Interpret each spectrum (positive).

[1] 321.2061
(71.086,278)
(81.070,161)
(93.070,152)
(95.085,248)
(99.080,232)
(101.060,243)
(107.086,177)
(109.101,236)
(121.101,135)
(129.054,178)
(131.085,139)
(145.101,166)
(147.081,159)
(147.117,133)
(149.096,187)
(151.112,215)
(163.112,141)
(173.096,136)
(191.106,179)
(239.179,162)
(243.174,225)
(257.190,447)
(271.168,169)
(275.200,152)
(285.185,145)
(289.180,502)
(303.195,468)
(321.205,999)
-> Tentatively the lipid FA 18:5;O2 methyl ester (C19H28O4, [M+H]+). Confidence 0.55. Elutes at 267 s.
Peaks: 71.086: C5H11+ | 81.070: C6H9+ | 93.070: C7H9+ | 95.085: C7H11+ | 99.080: C6H11O+ | 101.060: C5H9O2+ | 107.086: C8H11+ | 109.101: C8H13+ | 129.054: C6H9O3+ (loss of C13H20O) | 131.085: C10H11+ (loss of C9H18O4) | 145.101: C11H13+ (loss of C8H16O4) | 147.081: C10H11O+ (loss of C9H18O3) | 147.117: C11H15+ (loss of C8H14O4) | 149.096: C10H13O+ (loss of C9H16O3) | 151.112: C10H15O+ (loss of C9H14O3) | 163.112: C11H15O+ (loss of C8H14O3) | 173.096: C12H13O+ (loss of C7H16O3) | 191.106: C12H15O2+ (loss of C7H14O2) | 239.179: C18H23+ (loss of CH6O4) | 243.174: C17H23O+ (loss of C2H6O3) | 257.190: C18H25O+ (loss of CH2O2 + H2O) | 271.168: C18H23O2+ (loss of CH6O2) | 275.200: C18H27O2+ (loss of CH2O2) | 285.185: C19H25O2+ (loss of 2 H2O) | 289.180: C18H25O3+ (loss of CH4O) | 303.195: C19H27O3+ (loss of H2O) | 321.205: precursor

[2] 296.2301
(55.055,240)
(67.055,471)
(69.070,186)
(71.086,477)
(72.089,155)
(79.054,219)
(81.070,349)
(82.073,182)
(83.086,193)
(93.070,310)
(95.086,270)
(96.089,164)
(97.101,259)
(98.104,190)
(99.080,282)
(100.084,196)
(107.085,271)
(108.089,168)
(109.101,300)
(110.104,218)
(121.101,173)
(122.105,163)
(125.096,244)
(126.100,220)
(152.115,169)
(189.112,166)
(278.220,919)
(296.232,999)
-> Composition C18H31O3+; not identified further. The selected precursor is its M+1 isotope peak. Confidence 0.98. Elutes at 288 s.

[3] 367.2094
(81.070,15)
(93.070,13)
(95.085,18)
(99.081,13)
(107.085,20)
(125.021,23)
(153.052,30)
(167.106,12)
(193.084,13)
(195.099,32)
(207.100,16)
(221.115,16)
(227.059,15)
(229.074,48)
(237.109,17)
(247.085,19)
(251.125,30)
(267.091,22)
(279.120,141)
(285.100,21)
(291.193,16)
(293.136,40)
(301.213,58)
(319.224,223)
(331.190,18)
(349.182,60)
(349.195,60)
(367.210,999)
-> Best ion formula, uncertain: C18H32NaO6+. Elutes at 281 s.

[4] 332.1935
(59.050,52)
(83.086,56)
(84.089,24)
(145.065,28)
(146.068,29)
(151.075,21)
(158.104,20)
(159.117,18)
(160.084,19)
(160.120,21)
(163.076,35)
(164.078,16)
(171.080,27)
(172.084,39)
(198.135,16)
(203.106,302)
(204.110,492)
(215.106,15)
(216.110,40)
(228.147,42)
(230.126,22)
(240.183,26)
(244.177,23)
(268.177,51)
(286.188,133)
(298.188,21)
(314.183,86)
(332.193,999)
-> Best ion formula, uncertain: C20H27O4+. The selected precursor is its M+1 isotope peak. Elutes at 279 s.

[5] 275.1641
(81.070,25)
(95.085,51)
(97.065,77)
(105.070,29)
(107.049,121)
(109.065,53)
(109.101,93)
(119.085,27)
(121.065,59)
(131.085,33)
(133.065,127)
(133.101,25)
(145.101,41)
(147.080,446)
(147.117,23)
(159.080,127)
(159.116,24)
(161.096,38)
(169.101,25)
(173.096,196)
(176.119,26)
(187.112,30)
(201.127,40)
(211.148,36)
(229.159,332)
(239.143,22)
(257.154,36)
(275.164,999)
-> Tentatively Podocarpic acid, CC1(C(=O)O)CCCC2(C)c3cc(O)ccc3CCC12 (C17H22O3, [M+H]+). Confidence 0.61. Elutes at 277 s.
Peaks: 81.070: C6H9+ (loss of C11H14O3) | 95.085: C7H11+ (loss of C10H12O3) | 97.065: C6H9O+ (loss of C11H14O2) | 105.070: C8H9+ (loss of C9H14O3) | 107.049: C7H7O+ (loss of C10H16O2) | 109.065: C7H9O+ (loss of C10H14O2) | 109.101: C8H13+ (loss of C9H10O3) | 119.085: C9H11+ (loss of C8H12O3) | 121.065: C8H9O+ (loss of C9H14O2) | 131.085: C10H11+ (loss of C7H12O3) | 133.065: C9H9O+ (loss of C8H14O2) | 133.101: C10H13+ (loss of C7H10O3) | 145.101: C11H13+ (loss of C6H10O3) | 147.080: C10H11O+ (loss of C7H12O2) | 147.117: C11H15+ (loss of C6H8O3) | 159.080: C11H11O+ (loss of C6H12O2) | 159.116: C12H15+ (loss of C5H8O3) | 161.096: C11H13O+ (loss of C6H10O2) | 169.101: C13H13+ (loss of C4H10O3) | 173.096: C12H13O+ (loss of C5H10O2) | 187.112: C13H15O+ (loss of C4H8O2) | 201.127: C14H17O+ (loss of C3H6O2) | 211.148: C16H19+ (loss of CH2O2 + H2O) | 229.159: C16H21O+ (loss of CH2O2) | 239.143: C17H19O+ (loss of 2 H2O) | 257.154: C17H21O2+ (loss of H2O) | 275.164: precursor
Chance of each structure for C17H22O3 [M+H]+: Podocarpic acid, CC1(C(=O)O)CCCC2(C)c3cc(O)ccc3CCC12: 0.61 | 13-Hydroxy-8,11,13-podocarpatrien-18-oic acid, CC1(C(=O)O)CCCC2(C)c3ccc(O)cc3CCC12: 0.09 | CC12CCC(=O)C=C1CCC1C2=CCCC1(C)C(=O)O: 0.07 | none of these: 0.23

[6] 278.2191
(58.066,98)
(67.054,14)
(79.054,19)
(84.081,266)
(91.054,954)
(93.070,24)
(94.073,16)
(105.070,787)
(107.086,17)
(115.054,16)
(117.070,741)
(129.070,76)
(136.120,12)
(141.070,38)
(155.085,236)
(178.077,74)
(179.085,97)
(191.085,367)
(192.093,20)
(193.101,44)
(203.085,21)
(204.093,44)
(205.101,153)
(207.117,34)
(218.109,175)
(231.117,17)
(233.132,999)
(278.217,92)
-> Fragments with one fitting formula: 84.081 C5H10N+, 58.066 C3H8N+. Often a marker: 84.081 (lysine or pipecolate immonium); isomers are possible. Elutes at 266 s.

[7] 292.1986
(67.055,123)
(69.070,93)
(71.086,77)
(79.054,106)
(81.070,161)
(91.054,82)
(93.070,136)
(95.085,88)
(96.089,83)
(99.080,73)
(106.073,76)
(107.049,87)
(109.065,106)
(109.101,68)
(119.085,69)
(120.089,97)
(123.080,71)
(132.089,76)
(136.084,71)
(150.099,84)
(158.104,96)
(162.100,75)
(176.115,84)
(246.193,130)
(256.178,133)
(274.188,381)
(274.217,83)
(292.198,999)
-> Composition C18H27O3+; not identified further. The selected precursor is its M+1 isotope peak. Elutes at 286 s.

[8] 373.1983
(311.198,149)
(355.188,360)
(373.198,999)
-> Likely formula C20H30O5 ([M+Na]+, ion C20H30NaO5+). A better scan would help confirm this. Confidence 0.79. Elutes at 276 s.
Peaks: 311.198: C19H28NaO2+ (loss of CH2O3) | 355.188: C20H28NaO4+ (loss of H2O) | 373.198: precursor

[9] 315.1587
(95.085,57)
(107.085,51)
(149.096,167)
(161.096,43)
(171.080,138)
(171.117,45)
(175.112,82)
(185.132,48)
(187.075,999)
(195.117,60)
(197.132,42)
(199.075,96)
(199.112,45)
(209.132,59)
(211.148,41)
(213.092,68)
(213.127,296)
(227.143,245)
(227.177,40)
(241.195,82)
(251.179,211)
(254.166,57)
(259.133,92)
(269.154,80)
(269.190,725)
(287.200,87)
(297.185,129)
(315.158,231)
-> Likely formula C19H22O4 ([M+H]+, ion C19H23O4+). Confidence 0.83. Elutes at 285 s.
Peaks: 95.085: C7H11+ | 107.085: C8H11+ | 149.096: C10H13O+ (loss of C9H10O3) | 161.096: C11H13O+ (loss of C8H10O3) | 171.080: C12H11O+ (loss of C7H12O3) | 171.117: C13H15+ (loss of C6H8O4) | 175.112: C12H15O+ (loss of C7H8O3) | 185.132: C14H17+ (loss of C5H6O4) | 187.075: C12H11O2+ (loss of C7H12O2) | 195.117: C15H15+ (loss of C4H8O4) | 197.132: C15H17+ (loss of C4H6O4) | 199.075: C13H11O2+ (loss of C6H12O2) | 199.112: C14H15O+ (loss of C5H8O3) | 209.132: C16H17+ (loss of C3H6O4) | 211.148: C16H19+ (loss of C3H4O4) | 213.127: C15H17O+ (loss of C4H6O3) | 227.143: C16H19O+ (loss of C3H4O3) | 259.133: C16H19O3+ (loss of C3H4O) | 269.154: C18H21O2+ (loss of CH2O2) | 315.158: precursor
Chance of each structure for C19H22O4 [M+H]+: CC(=O)c1ccc2c(c1)C(=O)CC1C(C)(C(=O)O)CCCC21C: 0.48 | none of these: 0.52

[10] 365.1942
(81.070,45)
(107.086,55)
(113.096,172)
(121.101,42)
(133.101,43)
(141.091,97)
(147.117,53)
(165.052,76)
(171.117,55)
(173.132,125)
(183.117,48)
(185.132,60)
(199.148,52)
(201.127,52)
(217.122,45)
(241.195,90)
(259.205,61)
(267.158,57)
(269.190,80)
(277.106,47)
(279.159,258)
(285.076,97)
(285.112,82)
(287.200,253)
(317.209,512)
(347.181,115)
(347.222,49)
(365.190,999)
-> Losses from the precursor: C6H12O6 to 185.132. Fragments with one fitting formula: 173.132 C13H17+, 171.117 C13H15+, 147.117 C11H15+, 141.091 C8H13O2+, 133.101 C10H13+, 113.096 C7H13O+, 107.086 C8H11+, 81.070 C6H9+. Elutes at 283 s.

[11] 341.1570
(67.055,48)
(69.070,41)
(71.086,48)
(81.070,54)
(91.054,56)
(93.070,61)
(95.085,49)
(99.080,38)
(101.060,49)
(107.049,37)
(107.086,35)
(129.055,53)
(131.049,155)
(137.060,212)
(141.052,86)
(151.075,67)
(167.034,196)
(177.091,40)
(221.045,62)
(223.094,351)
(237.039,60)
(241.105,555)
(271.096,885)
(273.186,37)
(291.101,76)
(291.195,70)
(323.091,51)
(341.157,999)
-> Best ion formula, uncertain: C15H26NaO7+. Confidence 0.57. Elutes at 258 s.
Peaks: 67.055: C5H7+ | 69.070: C5H9+ | 71.086: C5H11+ | 81.070: C6H9+ | 91.054: C7H7+ | 93.070: C7H9+ | 95.085: C7H11+ | 99.080: C6H11O+ | 101.060: C5H9O2+ | 107.049: C7H7O+ | 129.055: C6H9O3+ | 131.049: C9H7O+ | 137.060: C8H9O2+ | 141.052: C5H10NaO3+ | 151.075: C9H11O2+ (loss of C6H15NaO5) | 167.034: C8H7O4+ (loss of C7H19NaO3) | 177.091: C11H13O2+ (loss of C4H13NaO5) | 223.094: C10H16NaO4+ (loss of C5H10O3) | 241.105: C10H18NaO5+ (loss of C5H8O2) | 341.157: precursor

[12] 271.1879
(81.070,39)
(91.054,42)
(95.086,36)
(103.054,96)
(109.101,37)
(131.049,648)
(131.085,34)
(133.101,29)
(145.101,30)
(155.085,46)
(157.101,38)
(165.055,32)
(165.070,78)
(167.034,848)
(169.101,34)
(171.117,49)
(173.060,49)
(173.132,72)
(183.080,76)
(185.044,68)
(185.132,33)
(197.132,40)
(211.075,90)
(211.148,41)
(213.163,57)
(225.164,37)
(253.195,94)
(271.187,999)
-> Best ion formula, uncertain: C13H28NaO4+. Another ion of the same compound would help confirm this. Elutes at 279 s.

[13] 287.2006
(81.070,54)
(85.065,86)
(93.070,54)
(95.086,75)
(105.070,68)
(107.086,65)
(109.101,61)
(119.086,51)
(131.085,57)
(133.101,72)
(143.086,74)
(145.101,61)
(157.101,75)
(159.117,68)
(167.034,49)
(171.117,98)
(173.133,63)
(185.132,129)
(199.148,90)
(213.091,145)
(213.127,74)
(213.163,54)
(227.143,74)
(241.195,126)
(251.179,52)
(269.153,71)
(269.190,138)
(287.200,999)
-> Composition C19H27O2+; not identified further. Confidence 1.00. Elutes at 259 s.
Peaks: 81.070: C6H9+ | 85.065: C5H9O+ | 93.070: C7H9+ (loss of C12H18O2) | 95.086: C7H11+ (loss of C12H16O2) | 105.070: C8H9+ (loss of C11H18O2) | 107.086: C8H11+ (loss of C11H16O2) | 109.101: C8H13+ (loss of C11H14O2) | 119.086: C9H11+ (loss of C10H16O2) | 131.085: C10H11+ (loss of C9H16O2) | 133.101: C10H13+ (loss of C9H14O2) | 143.086: C11H11+ (loss of C8H16O2) | 145.101: C11H13+ (loss of C8H14O2) | 157.101: C12H13+ (loss of C7H14O2) | 159.117: C12H15+ (loss of C7H12O2) | 171.117: C13H15+ (loss of C6H12O2) | 173.133: C13H17+ (loss of C6H10O2) | 185.132: C14H17+ (loss of C5H10O2) | 199.148: C15H19+ (loss of C4H8O2) | 213.127: C15H17O+ (loss of C4H10O) | 213.163: C16H21+ (loss of C3H6O2) | 227.143: C16H19O+ (loss of C3H8O) | 241.195: C18H25+ (loss of CH2O2) | 251.179: C19H23+ (loss of 2 H2O) | 269.190: C19H25O+ (loss of H2O) | 287.200: precursor

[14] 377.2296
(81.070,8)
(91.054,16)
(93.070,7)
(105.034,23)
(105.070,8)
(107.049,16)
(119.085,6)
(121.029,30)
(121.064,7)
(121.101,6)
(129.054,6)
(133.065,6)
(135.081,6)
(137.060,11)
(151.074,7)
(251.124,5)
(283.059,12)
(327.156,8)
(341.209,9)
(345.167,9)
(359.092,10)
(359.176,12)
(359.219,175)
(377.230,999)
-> Likely alprostadil, CCCCCC(O)C=CC1C(O)CC(=O)C1CCCCCCC(=O)O (C20H34O5, [M+Na]+). Confidence 0.72. Elutes at 281 s.
Peaks: 81.070: C6H9+ | 91.054: C7H7+ | 105.034: C7H5O+ | 105.070: C8H9+ | 107.049: C7H7O+ | 121.029: C7H5O2+ | 121.064: C8H9O+ | 137.060: C8H9O2+ | 359.219: C20H32NaO4+ (loss of H2O) | 377.230: precursor
Chance of each structure for C20H34O5 [M+Na]+: alprostadil, CCCCCC(O)C=CC1C(O)CC(=O)C1CCCCCCC(=O)O: 0.72 | Prostaglandin H1, CCCCCC(O)C=CC1C2CC(OO2)C1CCCCCCC(=O)O: 0.07 | CCCCCC=CC(O)C1CC(O)CC1(O)CC=CCCCC(=O)O: 0.05 | none of these: 0.16

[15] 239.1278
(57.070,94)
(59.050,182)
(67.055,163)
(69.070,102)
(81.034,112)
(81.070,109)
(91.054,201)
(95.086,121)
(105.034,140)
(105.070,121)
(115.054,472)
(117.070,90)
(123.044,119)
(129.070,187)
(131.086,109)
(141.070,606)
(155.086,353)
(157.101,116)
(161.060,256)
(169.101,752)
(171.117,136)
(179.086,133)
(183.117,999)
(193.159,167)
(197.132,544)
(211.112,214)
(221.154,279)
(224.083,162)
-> Best ion formula, uncertain: C13H19O4+. Confidence 0.77. Elutes at 261 s.
Peaks: 57.070: C4H9+ (loss of C9H10O4) | 59.050: C3H7O+ (loss of C10H12O3) | 67.055: C5H7+ (loss of C8H12O4) | 69.070: C5H9+ (loss of C8H10O4) | 81.034: C5H5O+ (loss of C8H14O3) | 81.070: C6H9+ (loss of C7H10O4) | 91.054: C7H7+ (loss of C6H12O4) | 95.086: C7H11+ (loss of C6H8O4) | 105.034: C7H5O+ (loss of C6H14O3) | 105.070: C8H9+ (loss of C5H10O4) | 115.054: C9H7+ (loss of C4H12O4) | 117.070: C9H9+ (loss of C4H10O4) | 123.044: C7H7O2+ (loss of C6H12O2) | 129.070: C10H9+ (loss of C3H10O4) | 131.086: C10H11+ (loss of C3H8O4) | 141.070: C11H9+ (loss of C2H10O4) | 155.086: C12H11+ (loss of CH8O4) | 157.101: C12H13+ (loss of CH6O4) | 161.060: C10H9O2+ (loss of C3H10O2)
Chance of each structure for C13H18O4 [M+H]+: CC12CCC3C(C1)C(C(=O)O2)C(=O)OC3(C)C: 0.12 | none of these: 0.88

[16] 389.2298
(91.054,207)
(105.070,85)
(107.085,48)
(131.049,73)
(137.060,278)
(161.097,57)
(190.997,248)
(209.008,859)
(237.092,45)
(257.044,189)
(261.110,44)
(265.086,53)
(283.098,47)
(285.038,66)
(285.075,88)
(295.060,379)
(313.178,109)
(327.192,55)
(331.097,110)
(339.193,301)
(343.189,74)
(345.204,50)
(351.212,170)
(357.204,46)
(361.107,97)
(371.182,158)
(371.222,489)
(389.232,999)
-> Best ion formula, uncertain: C21H34NaO5+. Elutes at 280 s.

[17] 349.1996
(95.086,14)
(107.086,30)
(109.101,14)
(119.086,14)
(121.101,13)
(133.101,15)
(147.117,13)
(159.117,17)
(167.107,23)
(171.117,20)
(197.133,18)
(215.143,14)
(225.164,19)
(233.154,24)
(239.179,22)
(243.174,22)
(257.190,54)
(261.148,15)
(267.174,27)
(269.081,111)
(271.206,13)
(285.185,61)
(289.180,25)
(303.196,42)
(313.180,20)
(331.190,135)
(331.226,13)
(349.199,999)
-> Losses from the precursor: H2O to 331.190, 2 H2O to 313.180. Fragments with one fitting formula: 171.117 C13H15+, 167.107 C10H15O2+, 159.117 C12H15+, 147.117 C11H15+, 133.101 C10H13+, 119.086 C9H11+, 109.101 C8H13+, 107.086 C8H11+, 95.086 C7H11+. Elutes at 256 s.

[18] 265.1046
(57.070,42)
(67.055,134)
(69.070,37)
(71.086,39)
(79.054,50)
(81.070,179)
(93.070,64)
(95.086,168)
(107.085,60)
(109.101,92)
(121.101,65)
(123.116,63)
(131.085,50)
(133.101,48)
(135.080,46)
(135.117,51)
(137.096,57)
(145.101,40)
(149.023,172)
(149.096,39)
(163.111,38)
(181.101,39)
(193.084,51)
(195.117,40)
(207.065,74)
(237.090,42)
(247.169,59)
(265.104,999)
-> Likely formula C12H18O5 ([M+Na]+, ion C12H18NaO5+). Confidence 0.75. Elutes at 287 s.
Peaks: 57.070: C4H9+ | 67.055: C5H7+ (loss of C7H11NaO5) | 69.070: C5H9+ (loss of C7H9NaO5) | 71.086: C5H11+ (loss of C7H7NaO5) | 79.054: C6H7+ (loss of C6H11NaO5) | 81.070: C6H9+ (loss of C6H9NaO5) | 93.070: C7H9+ (loss of C5H9NaO5) | 95.086: C7H11+ (loss of C5H7NaO5) | 107.085: C8H11+ (loss of C4H7NaO5) | 109.101: C8H13+ (loss of C4H5NaO5) | 123.116: C9H15+ (loss of C3H3NaO5) | 131.085: C10H11+ (loss of C2H7NaO5) | 133.101: C10H13+ (loss of C2H5NaO5) | 135.080: C9H11O+ (loss of C3H7NaO4) | 135.117: C10H15+ (loss of C2H3NaO5) | 137.096: C9H13O+ (loss of C3H5NaO4) | 145.101: C11H13+ (loss of CH5NaO5) | 149.096: C10H13O+ (loss of C2H5NaO4) | 163.111: C11H15O+ (loss of CH3NaO4) | 193.084: C9H14NaO3+ (loss of C3H4O2) | 265.104: precursor

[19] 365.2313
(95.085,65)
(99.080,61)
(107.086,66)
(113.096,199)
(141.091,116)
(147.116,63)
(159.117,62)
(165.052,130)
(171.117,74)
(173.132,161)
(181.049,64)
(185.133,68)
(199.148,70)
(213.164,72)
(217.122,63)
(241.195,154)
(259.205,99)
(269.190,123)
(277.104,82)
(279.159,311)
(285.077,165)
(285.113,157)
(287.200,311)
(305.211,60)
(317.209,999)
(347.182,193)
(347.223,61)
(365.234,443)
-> Likely formula C21H32O5 ([M+H]+, ion C21H33O5+). Elutes at 283 s.

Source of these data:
Source given for the study: environmental samples
MS platform: Q Exactive
Method: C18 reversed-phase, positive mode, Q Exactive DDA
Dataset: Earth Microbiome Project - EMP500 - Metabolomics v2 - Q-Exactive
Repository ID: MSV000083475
